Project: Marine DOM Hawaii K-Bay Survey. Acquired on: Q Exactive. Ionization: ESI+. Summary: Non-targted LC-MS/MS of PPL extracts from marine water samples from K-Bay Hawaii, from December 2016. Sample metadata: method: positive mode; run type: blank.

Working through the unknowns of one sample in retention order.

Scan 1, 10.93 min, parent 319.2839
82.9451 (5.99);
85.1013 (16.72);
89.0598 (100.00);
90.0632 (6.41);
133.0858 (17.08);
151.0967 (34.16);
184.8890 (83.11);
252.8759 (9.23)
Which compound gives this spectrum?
[M+H]+ of C18H38O4; a weak lead is Triethylene Glycol Monododecyl Ether, CCCCCCCCCCCCOCCOCCOCCO or something close to it. Confidence 0.70.
Annotated peaks: m/z 85.1013 C6H13+ | m/z 151.0967 C6H15O4+
Chance of each structure for C18H38O4 [M+H]+: Triethylene Glycol Monododecyl Ether, CCCCCCCCCCCCOCCOCCOCCO (0.70) | not listed (0.30)

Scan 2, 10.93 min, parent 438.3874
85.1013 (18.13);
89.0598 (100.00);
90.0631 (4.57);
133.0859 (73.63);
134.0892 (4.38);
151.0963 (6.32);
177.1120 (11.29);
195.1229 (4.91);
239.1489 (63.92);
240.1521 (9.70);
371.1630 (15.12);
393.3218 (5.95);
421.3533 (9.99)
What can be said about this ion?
Unassigned.

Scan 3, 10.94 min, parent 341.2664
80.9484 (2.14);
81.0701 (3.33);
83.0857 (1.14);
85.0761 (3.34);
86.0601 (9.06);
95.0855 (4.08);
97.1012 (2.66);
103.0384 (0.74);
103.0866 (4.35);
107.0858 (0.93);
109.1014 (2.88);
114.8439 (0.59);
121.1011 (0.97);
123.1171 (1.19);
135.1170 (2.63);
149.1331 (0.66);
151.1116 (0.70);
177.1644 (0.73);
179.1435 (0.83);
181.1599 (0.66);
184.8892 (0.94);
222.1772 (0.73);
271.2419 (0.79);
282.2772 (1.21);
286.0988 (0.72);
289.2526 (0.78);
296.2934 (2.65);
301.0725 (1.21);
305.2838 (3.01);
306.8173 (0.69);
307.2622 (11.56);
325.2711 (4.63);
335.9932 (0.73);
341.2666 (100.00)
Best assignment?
Best ion formula, uncertain: C20H37O4+. A better scan would help confirm this.

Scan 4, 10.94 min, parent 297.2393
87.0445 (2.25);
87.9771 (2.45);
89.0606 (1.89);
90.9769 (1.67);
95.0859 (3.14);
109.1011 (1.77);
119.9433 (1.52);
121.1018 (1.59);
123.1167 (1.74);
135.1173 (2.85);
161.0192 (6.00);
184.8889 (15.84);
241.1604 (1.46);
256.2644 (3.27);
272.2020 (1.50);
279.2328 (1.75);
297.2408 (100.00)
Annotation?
No confident match or formula.

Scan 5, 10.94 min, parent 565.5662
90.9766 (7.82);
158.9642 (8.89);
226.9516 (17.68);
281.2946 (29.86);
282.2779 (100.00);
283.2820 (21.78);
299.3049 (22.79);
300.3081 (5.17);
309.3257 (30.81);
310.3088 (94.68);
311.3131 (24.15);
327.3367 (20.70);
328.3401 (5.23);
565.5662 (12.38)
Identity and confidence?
Likely N-[2-(hexadecanoylamino)ethyl]octadecanamide, CCCCCCCCCCCCCCCCCC(=O)NCCNC(=O)CCCCCCCCCCCCCCC or a close isomer (C36H72N2O2, [M+H]+). Class: Fatty Acyls. Confidence 0.73.
Annotated peaks: m/z 281.2946 C18H37N2+ | m/z 282.2779 C18H36NO+ | m/z 299.3049 C18H39N2O+ | m/z 309.3257 C20H41N2+ | m/z 310.3088 C20H40NO+ | m/z 327.3367 C20H43N2O+ | m/z 565.5662 C36H73N2O2+ (precursor)
Chance of each structure for C36H72N2O2 [M+H]+: N-[2-(hexadecanoylamino)ethyl]octadecanamide, CCCCCCCCCCCCCCCCCC(=O)NCCNC(=O)CCCCCCCCCCCCCCC (0.73) | not listed (0.27)

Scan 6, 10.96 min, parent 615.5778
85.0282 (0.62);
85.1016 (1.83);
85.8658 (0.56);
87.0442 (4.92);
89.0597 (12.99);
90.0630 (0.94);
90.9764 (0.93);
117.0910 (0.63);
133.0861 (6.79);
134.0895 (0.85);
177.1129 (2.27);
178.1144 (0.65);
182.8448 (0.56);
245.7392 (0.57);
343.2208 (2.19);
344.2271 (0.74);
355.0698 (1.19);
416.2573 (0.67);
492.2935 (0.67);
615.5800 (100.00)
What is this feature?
Likely CCCCCCCCCCCCCCCCCC(=O)NCCNC(=O)CCCCCCCCCCCCCCCCC or a close isomer (C38H76N2O2, [M+Na]+). Class: Fatty Acyls. Another ion of the same compound would help confirm this. Confidence 0.71.
Annotated peaks: m/z 85.0282 C4H5O2+ | m/z 85.1016 C6H13+ | m/z 87.0442 C4H7O2+ | m/z 117.0910 C6H13O2+ | m/z 615.5800 C38H76N2NaO2+ (precursor)

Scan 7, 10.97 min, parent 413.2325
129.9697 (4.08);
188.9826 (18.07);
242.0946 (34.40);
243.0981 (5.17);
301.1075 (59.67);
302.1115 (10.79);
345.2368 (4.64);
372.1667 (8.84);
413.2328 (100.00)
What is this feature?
Likely formula C20H38O5S ([M+Na]+, ion C20H38NaO5S+). Confidence 0.71.
Annotated peaks: m/z 188.9826 C4H6NaO5S+ | m/z 301.1075 C12H22NaO5S+ | m/z 413.2328 C20H38NaO5S+ (precursor)
Chance of each structure for C20H38O5S [M+Na]+: CCCCC(CC)COC(=O)CS(=O)CC(=O)OCC(CC)CCCC (in silico) (0.11) | not listed (0.89)

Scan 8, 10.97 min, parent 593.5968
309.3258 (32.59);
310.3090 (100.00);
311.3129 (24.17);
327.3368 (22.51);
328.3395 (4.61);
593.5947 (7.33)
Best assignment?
[M+H]+ of C38H76N2O2; a weak lead is CCCCCCCCCCCCCCCCCC(=O)NCCNC(=O)CCCCCCCCCCCCCCCCC or something close to it. Confidence 0.52.
Annotated peaks: m/z 309.3258 C20H41N2+ | m/z 310.3090 C20H40NO+ | m/z 327.3368 C20H43N2O+ | m/z 593.5947 C38H77N2O2+ (precursor)
Chance of each structure for C38H76N2O2 [M+H]+: CCCCCCCCCCCCCCCCCC(=O)NCCNC(=O)CCCCCCCCCCCCCCCCC (0.44) | not listed (0.56)

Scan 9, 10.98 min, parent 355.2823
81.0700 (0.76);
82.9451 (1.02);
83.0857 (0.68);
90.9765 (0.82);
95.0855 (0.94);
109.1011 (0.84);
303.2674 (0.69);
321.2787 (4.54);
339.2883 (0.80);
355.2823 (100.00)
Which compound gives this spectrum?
The ion is C19H40NaO4+. Another ion of the same compound would help confirm this.

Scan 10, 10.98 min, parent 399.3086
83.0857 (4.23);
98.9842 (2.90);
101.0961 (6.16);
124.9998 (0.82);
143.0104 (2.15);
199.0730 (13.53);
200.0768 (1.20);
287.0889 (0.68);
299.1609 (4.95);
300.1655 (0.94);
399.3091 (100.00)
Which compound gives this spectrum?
The ion is C21H44NaO5+. Another ion of the same compound would help confirm this.

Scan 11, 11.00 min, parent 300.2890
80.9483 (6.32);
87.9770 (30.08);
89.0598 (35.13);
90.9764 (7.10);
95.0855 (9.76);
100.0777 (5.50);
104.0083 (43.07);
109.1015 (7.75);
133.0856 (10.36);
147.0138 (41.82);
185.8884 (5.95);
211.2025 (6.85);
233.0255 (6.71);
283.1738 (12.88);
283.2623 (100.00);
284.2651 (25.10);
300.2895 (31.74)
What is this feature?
The ion is C18H38NO2+. May be an in-source fragment.

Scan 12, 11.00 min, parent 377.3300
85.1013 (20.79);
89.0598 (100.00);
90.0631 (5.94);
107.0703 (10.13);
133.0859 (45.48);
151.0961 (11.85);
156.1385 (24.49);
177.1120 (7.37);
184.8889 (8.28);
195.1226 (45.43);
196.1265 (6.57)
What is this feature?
Unassigned.

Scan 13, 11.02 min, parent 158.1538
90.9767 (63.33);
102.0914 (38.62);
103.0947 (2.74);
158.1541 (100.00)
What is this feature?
Likely formula C9H19NO ([M+H]+, ion C9H20NO+).

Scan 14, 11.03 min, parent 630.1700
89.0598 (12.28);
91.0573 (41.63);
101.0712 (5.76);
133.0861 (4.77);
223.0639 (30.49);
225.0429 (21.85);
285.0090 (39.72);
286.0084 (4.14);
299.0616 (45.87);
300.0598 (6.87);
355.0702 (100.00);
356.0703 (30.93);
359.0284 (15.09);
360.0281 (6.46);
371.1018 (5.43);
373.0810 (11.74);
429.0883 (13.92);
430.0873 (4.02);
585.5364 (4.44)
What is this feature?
Likely siloxane background ion. Confidence 0.95.

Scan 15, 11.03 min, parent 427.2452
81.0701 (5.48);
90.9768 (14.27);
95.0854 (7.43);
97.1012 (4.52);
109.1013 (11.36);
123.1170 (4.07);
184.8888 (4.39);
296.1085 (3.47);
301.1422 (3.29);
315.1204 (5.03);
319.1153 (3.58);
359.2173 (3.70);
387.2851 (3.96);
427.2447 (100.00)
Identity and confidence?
Likely formula C24H36O5 ([M+Na]+, ion C24H36NaO5+). A better scan would help confirm this. Confidence 0.91.
Annotated peaks: m/z 81.0701 C6H9+ | m/z 95.0854 C7H11+ | m/z 97.1012 C7H13+ | m/z 109.1013 C8H13+ | m/z 123.1170 C9H15+ | m/z 315.1204 C16H20NaO5+ | m/z 359.2173 C20H32NaO4+ (loss of C4H4O) | m/z 427.2447 C24H36NaO5+ (precursor)
Chance of each structure for C24H36O5 [M+Na]+: CCCCC(CC)COC(=O)c1ccccc1C(=O)OCC(CC)CCC(C)=O (in silico) (0.08) | 2-O-octanoyl 1-O-octyl benzene-1,2-dicarboxylate, CCCCCCCCOC(=O)c1ccccc1C(=O)OC(=O)CCCCCCC (0.04) | not listed (0.88)

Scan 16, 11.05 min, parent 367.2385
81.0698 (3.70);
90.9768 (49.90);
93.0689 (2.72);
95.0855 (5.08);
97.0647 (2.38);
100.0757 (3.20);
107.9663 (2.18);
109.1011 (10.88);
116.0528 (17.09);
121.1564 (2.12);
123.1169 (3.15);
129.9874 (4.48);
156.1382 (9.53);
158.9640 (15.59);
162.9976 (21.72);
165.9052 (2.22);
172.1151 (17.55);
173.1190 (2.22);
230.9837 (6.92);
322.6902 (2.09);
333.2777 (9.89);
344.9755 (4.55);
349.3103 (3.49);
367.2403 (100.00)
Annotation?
No confident match or formula.
